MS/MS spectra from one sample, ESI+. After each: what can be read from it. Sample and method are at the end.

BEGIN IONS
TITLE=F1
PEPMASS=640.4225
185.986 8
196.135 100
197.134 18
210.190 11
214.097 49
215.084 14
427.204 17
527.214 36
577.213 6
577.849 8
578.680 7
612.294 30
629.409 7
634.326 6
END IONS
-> Tentative composition C33H58N3O9+. Some main peaks are unassigned, so the spectrum may be mixed. Elutes at 2.0 min.

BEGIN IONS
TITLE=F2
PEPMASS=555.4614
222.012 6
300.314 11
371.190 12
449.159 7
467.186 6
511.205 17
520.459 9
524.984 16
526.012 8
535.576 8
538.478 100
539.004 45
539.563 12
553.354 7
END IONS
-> Tentative composition C33H63O6+. This scan alone may not settle the call. Some main peaks are unassigned, so the spectrum may be mixed. Elutes at 17.1 min.

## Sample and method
Source: Fungi
Mass spectrometer: amaZon X
Preparation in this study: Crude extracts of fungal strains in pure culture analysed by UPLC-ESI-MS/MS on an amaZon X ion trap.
Setting: root endosphere isolate
Material: crude extract of pure fungal culture
Method: UPLC-ESI-MS/MS, amaZon X
Study: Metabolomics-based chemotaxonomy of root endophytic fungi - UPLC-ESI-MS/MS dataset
Tags: Endophytes, Fungi
